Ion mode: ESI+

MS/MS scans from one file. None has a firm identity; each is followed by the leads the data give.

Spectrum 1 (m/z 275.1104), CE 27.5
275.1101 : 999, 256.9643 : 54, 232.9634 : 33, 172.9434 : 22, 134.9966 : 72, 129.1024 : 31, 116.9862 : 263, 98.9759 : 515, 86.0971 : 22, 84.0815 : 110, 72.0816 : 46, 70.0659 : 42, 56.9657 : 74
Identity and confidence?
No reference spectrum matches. No formula scored well. Small ions: 129.1024 C6H13N2O+, 84.0815 C5H10N+.

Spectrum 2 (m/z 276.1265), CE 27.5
276.1265 : 999 "C12H22NO4S+ (precursor)", 258.1161 : 172 "C12H20NO3S+ (H2O lost)", 230.1212 : 215 "C11H20NO2S+ (CH2O2 lost)", 212.1104 : 356 "C11H18NOS+ (CH2O2 + H2O lost)", 154.1224 : 253 "C9H16NO+", 132.0114 : 250 "C4H6NO2S+", 109.1018 : 226 "C8H13+", 97.0112 : 269 "C5H5S+", 93.0703 : 281 "C7H9+", 86.9904 : 167 "C3H3OS+", 86.0066 : 302 "C3H4NS+", 67.0550 : 218 "C5H7+", 58.9959 : 252 "C2H3S+", 56.0504 : 196 "C3H6N+"
What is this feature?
Tentatively 2-(7-carboxyheptyl)-1,3-thiazolidine-4-carboxylic acid, O=C(O)CCCCCCCC1NC(C(=O)O)CS1 (C12H21NO4S, [M+H]+). Likely class: Carboxylic acids and derivatives. (p = 0.67).
Candidates for C12H21NO4S [M+H]+, with the chance of each: 2-(7-carboxyheptyl)-1,3-thiazolidine-4-carboxylic acid, O=C(O)CCCCCCCC1NC(C(=O)O)CS1 (0.67) | none of these (0.33)

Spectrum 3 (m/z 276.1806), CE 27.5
276.1801 : 653 "C13H26NO5+ (precursor)", 258.2054 : 150, 258.1701 : 999 "C13H24NO4+ (H2O lost)", 240.1597 : 266 "C13H22NO3+ (2 H2O lost)", 170.1542 : 244 "C10H20NO+", 110.0968 : 241 "C7H12N+", 95.0861 : 258 "C7H11+", 88.0763 : 141 "C4H10NO+", 84.0815 : 254 "C5H10N+", 81.0705 : 254 "C6H9+", 72.0816 : 170 "C4H10N+", 70.0659 : 306 "C4H8N+", 58.0660 : 721 "C3H8N+", 56.0504 : 159 "C3H6N+"
Best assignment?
Ion C13H26NO5+, likely [M+H]+ of C13H25NO5; structure open. (p = 0.84)

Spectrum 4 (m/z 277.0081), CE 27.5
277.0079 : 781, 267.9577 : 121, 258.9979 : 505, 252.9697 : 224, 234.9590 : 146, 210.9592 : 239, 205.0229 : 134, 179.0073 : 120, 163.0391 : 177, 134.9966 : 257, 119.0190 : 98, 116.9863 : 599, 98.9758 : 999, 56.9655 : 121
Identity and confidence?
Likely calcium adduct ion: CaC4H13O11+. (p = 0.66)

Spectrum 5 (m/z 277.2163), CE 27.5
277.2163 : 999 "C18H29O2+ (precursor)", 133.1013 : 249 "C10H13+", 111.0808 : 663 "C7H11O+", 107.0860 : 255 "C8H11+", 105.0704 : 257 "C8H9+", 95.0861 : 360 "C7H11+", 93.0705 : 503 "C7H9+", 91.0548 : 391 "C7H7+", 83.0862 : 234 "C6H11+", 81.0706 : 493 "C6H9+", 79.0550 : 392 "C6H7+", 67.0551 : 424 "C5H7+", 55.0551 : 319 "C4H7+", 55.0188 : 568 "C3H3O+"
Best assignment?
Tentatively the lipid FA 18:3;O (C18H30O3, [M+H-H2O]+). (p = 0.50)

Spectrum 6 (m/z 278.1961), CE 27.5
278.1964 : 999 "C13H28NO5+ (precursor)", 260.1860 : 278 "C13H26NO4+ (H2O lost)", 242.1755 : 104 "C13H24NO3+ (2 H2O lost)", 224.1642 : 58 "C13H22NO2+ (3 H2O lost)", 149.0234 : 140, 120.0811 : 143 "C8H10N+", 93.0704 : 79 "C7H9+", 91.0547 : 49 "C7H7+", 84.0815 : 144 "C5H10N+", 81.0706 : 64 "C6H9+", 79.0550 : 71 "C6H7+", 72.0816 : 65 "C4H10N+", 58.0660 : 741 "C3H8N+", 56.0504 : 63 "C3H6N+"
Which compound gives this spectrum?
Ion C13H28NO5+, likely [M+H]+ of C13H27NO5; structure open. (p = 0.72)

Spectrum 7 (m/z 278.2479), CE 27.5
278.2478 : 999 "C18H32NO+ (precursor)", 260.2372 : 355 "C18H30N+ (H2O lost)", 149.0233 : 83, 138.1277 : 87 "C9H16N+", 98.0969 : 73 "C6H12N+", 96.0812 : 64 "C6H10N+", 95.0861 : 90 "C7H11+", 93.0704 : 110 "C7H9+", 91.0548 : 89 "C7H7+", 81.0706 : 100 "C6H9+", 79.0549 : 114 "C6H7+", 70.0659 : 133 "C4H8N+", 67.0551 : 171 "C5H7+", 55.0552 : 65 "C4H7+"
Which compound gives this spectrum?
Ion C18H32NO+, likely [M+H]+ of C18H31NO; structure open. (p = 0.84).
Candidates for C18H31NO [M+H]+, with the chance of each: Lepadin B, CCCCC=CC=CC1CCCC2NC(C)C(O)CC12 (0.07) | CCCCC=CC=CC1CCCC2CCC(O)C(C)N12 (0.05) | none of these (0.88)

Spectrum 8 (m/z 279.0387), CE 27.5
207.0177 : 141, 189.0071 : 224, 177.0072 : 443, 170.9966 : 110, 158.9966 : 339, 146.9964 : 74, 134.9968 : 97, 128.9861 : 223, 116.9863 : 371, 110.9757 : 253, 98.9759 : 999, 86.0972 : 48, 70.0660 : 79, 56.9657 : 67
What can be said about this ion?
Likely calcium adduct ion: CaC8H15O8+. (p = 0.93)

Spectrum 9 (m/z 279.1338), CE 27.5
279.1344 : 151 "C14H19N2O4+ (precursor)", 189.0070 : 99, 177.0071 : 254, 158.9965 : 166, 149.0235 : 166 "C8H5O3+", 136.0758 : 999 "C8H10NO+", 128.9860 : 93, 119.0494 : 203 "C8H7O+", 116.9862 : 211, 116.0709 : 890 "C5H10NO2+", 110.9758 : 107, 98.9758 : 464, 91.0548 : 335 "C7H7+", 70.0659 : 520 "C4H8N+"
What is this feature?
[M+H]+ of C14H18N2O4; a weak lead is tyrosyl-proline, NC(Cc1ccc(O)cc1)C(=O)N1CCCC1C(=O)O or something close to it. Likely class: Carboxylic acids and derivatives. (p = 0.64).
Candidates for C14H18N2O4 [M+H]+, with the chance of each: tyrosyl-proline, NC(Cc1ccc(O)cc1)C(=O)N1CCCC1C(=O)O (0.64) | none of these (0.36)

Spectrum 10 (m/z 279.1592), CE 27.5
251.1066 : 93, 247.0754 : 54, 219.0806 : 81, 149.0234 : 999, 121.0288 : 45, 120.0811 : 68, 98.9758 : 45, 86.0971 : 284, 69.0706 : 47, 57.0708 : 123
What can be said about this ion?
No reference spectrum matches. No formula scored well. Small ions: 120.0811 C8H10N+, 86.0971 C5H12N+.

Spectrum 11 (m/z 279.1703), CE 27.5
180.1019 : 592 "C10H14NO2+ (C5H9NO lost)", 149.0234 : 51 "C8H5O3+", 120.0810 : 999 "C8H10N+", 86.0971 : 112 "C5H12N+", 72.0815 : 898 "C4H10N+", 55.0551 : 144 "C4H7+"
Which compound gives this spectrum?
[M+H]+ of C15H22N2O3; a weak lead is COC(=O)C(Cc1ccccc1)NC(=O)C(N)C(C)C or something close to it. Likely class: Carboxylic acids and derivatives. (p = 0.59).
Candidates for C15H22N2O3 [M+H]+, with the chance of each: COC(=O)C(Cc1ccccc1)NC(=O)C(N)C(C)C (0.59) | methyl 2-(2-aminopentanoylamino)-3-phenylpropanoate, CCCC(N)C(=O)NC(Cc1ccccc1)C(=O)OC (0.08) | none of these (0.33)

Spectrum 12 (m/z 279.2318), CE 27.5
279.2320 : 601 "C18H31O2+ (precursor)", 149.0234 : 341, 113.0965 : 221 "C7H13O+", 109.1016 : 217 "C8H13+", 99.0808 : 165 "C6H11O+", 95.0861 : 725 "C7H11+", 93.0704 : 192 "C7H9+", 85.1019 : 166 "C6H13+", 81.0706 : 999 "C6H9+", 79.0549 : 259 "C6H7+", 71.0864 : 209 "C5H11+", 69.0707 : 189 "C5H9+", 67.0551 : 926 "C5H7+", 55.0551 : 175 "C4H7+"
Which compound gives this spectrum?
Tentatively the lipid FA 18:2;O (C18H32O3, [M+H-H2O]+). (p = 0.54)

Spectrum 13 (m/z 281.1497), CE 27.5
182.0813 : 113 "C9H12NO3+ (C5H9NO lost)", 165.0547 : 50 "C9H9O3+", 150.0777 : 46, 136.0758 : 428 "C8H10NO+", 120.0811 : 322 "C8H10N+", 119.0495 : 80 "C8H7O+", 91.0548 : 101 "C7H7+", 72.0816 : 999 "C4H10N+", 55.0551 : 136 "C4H7+"
What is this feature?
[M+H]+ of C14H20N2O4; probably Val-Tyr, CC(C)C(N)C(=O)NC(Cc1ccc(O)cc1)C(=O)O or a near isomer. Likely class: Carboxylic acids and derivatives. (p = 0.87).
Candidates for C14H20N2O4 [M+H]+, with the chance of each: Val-Tyr, CC(C)C(N)C(=O)NC(Cc1ccc(O)cc1)C(=O)O (0.87) | none of these (0.13)

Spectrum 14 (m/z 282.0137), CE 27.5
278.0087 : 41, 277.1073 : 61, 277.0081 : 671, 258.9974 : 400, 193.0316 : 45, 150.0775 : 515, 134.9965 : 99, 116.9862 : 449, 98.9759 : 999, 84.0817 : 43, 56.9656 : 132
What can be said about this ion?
Likely calcium adduct ion: CaC6H12NO9+. (p = 0.74)

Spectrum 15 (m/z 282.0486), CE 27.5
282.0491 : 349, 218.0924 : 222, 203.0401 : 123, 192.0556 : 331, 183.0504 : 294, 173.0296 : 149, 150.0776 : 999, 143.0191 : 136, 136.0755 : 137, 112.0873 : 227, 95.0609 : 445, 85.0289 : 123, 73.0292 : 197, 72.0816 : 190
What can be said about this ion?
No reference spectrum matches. No formula scored well. Small ions: 150.0776 C6H8N5+, 112.0873 C5H10N3+, 95.0609 C5H7N2+, 85.0289 C4H5O2+.

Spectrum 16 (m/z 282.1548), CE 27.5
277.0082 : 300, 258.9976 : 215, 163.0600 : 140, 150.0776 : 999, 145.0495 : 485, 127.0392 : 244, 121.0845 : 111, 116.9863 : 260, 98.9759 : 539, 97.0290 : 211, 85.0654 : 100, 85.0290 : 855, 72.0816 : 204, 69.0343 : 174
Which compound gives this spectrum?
Composition C11H24NO7+; not identified further.

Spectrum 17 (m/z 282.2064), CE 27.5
282.2063 : 999 "C16H28NO3+ (precursor)", 264.1960 : 130 "C16H26NO2+ (H2O lost)", 246.1854 : 29 "C16H24NO+ (2 H2O lost)", 122.0967 : 59 "C8H12N+", 108.0812 : 38 "C7H10N+", 105.0703 : 33 "C8H9+", 96.0814 : 41 "C6H10N+", 94.0657 : 41 "C6H8N+", 93.0704 : 35 "C7H9+", 91.0548 : 34 "C7H7+", 81.0705 : 31 "C6H9+", 79.0550 : 33 "C6H7+", 70.0659 : 53 "C4H8N+", 67.0551 : 36 "C5H7+"
Annotation?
Ion C16H28NO3+, likely [M+H]+ of C16H27NO3; structure open. (p = 0.84)

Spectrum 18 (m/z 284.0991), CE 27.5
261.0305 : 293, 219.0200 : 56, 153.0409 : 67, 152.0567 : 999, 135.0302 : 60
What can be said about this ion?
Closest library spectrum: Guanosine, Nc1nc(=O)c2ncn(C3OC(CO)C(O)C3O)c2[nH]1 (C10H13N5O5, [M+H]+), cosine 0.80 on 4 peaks; too weak to name it. Ranked ion formulas (unconfirmed): C10H14N5O5+ 0.60. If right, neutral C10H13N5O5, [M+H]+. Under C10H14N5O5+: fragments: 153.0409 C5H5N4O2+, 152.0567 C5H6N5O+, 135.0302 C5H3N4O+. Mass differences fit C5H8O4 to 152.0567.

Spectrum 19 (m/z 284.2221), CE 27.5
284.2220 : 999 "C16H30NO3+ (precursor)", 266.2115 : 405 "C16H28NO2+ (H2O lost)", 248.2010 : 116 "C16H26NO+ (2 H2O lost)", 220.0974 : 49, 192.1019 : 61, 107.0859 : 43 "C8H11+", 95.0861 : 52 "C7H11+", 93.0704 : 67 "C7H9+", 91.0549 : 49 "C7H7+", 86.0971 : 78 "C5H12N+", 81.0705 : 104 "C6H9+", 79.0550 : 67 "C6H7+", 70.0659 : 141 "C4H8N+", 67.0551 : 70 "C5H7+"
What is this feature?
Ion C16H30NO3+, likely [M+H]+ of C16H29NO3; structure open. (p = 0.81)

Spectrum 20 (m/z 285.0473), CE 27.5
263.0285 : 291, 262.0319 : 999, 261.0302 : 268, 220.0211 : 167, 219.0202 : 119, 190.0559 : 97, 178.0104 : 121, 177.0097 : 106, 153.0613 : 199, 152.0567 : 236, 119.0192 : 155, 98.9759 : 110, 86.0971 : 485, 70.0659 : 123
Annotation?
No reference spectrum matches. No formula scored well.

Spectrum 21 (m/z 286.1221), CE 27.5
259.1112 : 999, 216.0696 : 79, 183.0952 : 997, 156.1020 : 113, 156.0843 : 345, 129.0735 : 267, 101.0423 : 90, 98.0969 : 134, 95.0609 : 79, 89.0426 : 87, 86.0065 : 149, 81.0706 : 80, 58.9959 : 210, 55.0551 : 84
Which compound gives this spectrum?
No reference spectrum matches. Ranked ion formulas (unconfirmed): C12H20N3O3S+ 0.68. If right, neutral C12H19N3O3S, [M+H]+. Under C12H20N3O3S+: assigned ions: 259.1112 C11H19N2O3S+, 216.0696 C9H14NO3S+, 183.0952 C9H15N2S+, 156.1020 C8H14NO2+, 156.0843 C8H14NS+, 129.0735 C7H13S+, 101.0423 C5H9S+, 98.0969 C6H12N+, 95.0609 C5H7N2+, 89.0426 C4H9S+, 86.0065 C3H4NS+, 81.0706 C6H9+, 58.9959 C2H3S+, 55.0551 C4H7+. Mass differences fit HCN to 259.1112.

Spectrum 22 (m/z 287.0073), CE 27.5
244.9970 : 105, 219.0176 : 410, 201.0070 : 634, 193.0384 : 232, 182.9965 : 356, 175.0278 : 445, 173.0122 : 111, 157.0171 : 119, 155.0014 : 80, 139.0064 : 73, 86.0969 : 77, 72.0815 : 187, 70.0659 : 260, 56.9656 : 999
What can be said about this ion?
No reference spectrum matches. No formula scored well. Mass differences fit C2H2O to 244.9970, C3H2O3 to 201.0070. Small ions: 86.0969 C5H12N+.

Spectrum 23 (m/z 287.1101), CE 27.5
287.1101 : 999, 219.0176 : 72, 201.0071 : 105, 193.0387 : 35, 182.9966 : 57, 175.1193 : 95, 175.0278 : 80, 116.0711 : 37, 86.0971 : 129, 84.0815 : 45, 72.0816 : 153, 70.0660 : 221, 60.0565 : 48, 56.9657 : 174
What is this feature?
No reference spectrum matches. No formula scored well. Small ions: 116.0711 C5H10NO2+, 86.0971 C5H12N+.

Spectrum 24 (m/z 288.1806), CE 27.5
288.1802 : 487 "C14H26NO5+ (precursor)", 271.1763 : 69, 270.2066 : 98, 210.1850 : 68 "C13H24NO+ (CH2O4 lost)", 175.1192 : 256, 158.0925 : 62, 128.1072 : 100 "C7H14NO+", 116.0710 : 82 "C5H10NO2+", 86.0971 : 283 "C5H12N+", 84.0815 : 63 "C5H10N+", 72.0816 : 999 "C4H10N+", 70.0659 : 441 "C4H8N+", 60.0565 : 135, 58.0660 : 58 "C3H8N+"
Which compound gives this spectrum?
Ion C14H26NO5+, likely [M+H]+ of C14H25NO5; structure open. Likely class: Carboxylic acids and derivatives. (p = 0.76)

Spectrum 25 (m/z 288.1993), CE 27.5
288.1992 : 999 "C15H30NO2S+ (precursor)", 271.1728 : 480 "C15H27O2S+ (NH3 lost)", 242.1941 : 262 "C14H28NS+ (CH2O2 lost)", 226.2166 : 359 "C14H28NO+ (CH2OS lost)", 184.2061 : 563 "C12H26N+", 95.0862 : 311 "C7H11+", 87.0269 : 354 "C4H7S+", 86.9906 : 193 "C3H3OS+", 83.0862 : 245 "C6H11+", 81.0706 : 289 "C6H9+", 69.0707 : 361 "C5H9+", 67.0550 : 251 "C5H7+", 58.9959 : 402 "C2H3S+", 55.0552 : 333 "C4H7+"
What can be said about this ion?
[M+H]+ of C15H29NO2S; a weak lead is 2-undecyl-1,3-thiazolidine-4-carboxylic Acid, CCCCCCCCCCCC1NC(C(=O)O)CS1 or something close to it. (p = 0.56).
Candidates for C15H29NO2S [M+H]+, with the chance of each: 2-undecyl-1,3-thiazolidine-4-carboxylic Acid, CCCCCCCCCCCC1NC(C(=O)O)CS1 (0.56) | 2-undecan-2-yl-1,3-thiazolidine-4-carboxylic acid, CCCCCCCCCC(C)C1NC(C(=O)O)CS1 (0.10) | none of these (0.34)

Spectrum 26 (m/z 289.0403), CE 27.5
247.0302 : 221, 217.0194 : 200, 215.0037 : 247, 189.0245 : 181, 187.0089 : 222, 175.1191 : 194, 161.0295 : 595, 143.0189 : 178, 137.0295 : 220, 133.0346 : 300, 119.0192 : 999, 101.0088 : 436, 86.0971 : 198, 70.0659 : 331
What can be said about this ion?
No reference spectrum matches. No formula scored well. Mass differences fit C2H2O to 247.0302. Small ions: 86.0971 C5H12N+.

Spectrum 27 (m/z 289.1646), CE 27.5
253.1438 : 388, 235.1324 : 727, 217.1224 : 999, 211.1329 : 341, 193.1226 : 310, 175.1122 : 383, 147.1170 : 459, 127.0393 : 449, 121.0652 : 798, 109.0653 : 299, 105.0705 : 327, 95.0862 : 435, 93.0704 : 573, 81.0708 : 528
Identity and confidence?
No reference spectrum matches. No formula scored well. Mass differences fit 2 H2O to 253.1438, 3 H2O to 235.1324. Small ions: 127.0393 C6H7O3+, 109.0653 C7H9O+, 105.0705 C8H9+, 95.0862 C7H11+, 93.0704 C7H9+.

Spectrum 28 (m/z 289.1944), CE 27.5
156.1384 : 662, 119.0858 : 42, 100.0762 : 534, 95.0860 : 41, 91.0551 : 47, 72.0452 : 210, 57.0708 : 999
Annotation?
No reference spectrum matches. No formula scored well. Small ions: 156.1384 C9H18NO+, 100.0762 C5H10NO+.

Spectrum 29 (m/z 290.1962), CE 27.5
290.1961 : 999 "C14H28NO5+ (precursor)", 272.1857 : 325 "C14H26NO4+ (H2O lost)", 254.1742 : 58, 201.1236 : 57, 184.1697 : 253 "C11H22NO+", 173.1286 : 298, 143.1178 : 51, 123.0807 : 45 "C8H11O+", 102.0919 : 65 "C5H12NO+", 95.0861 : 195 "C7H11+", 86.0971 : 320 "C5H12N+", 81.0705 : 95 "C6H9+", 72.0816 : 761 "C4H10N+", 60.0452 : 65 "C2H6NO+"
What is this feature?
Ion C14H28NO5+, likely [M+H]+ of C14H27NO5; structure open. (p = 0.81)
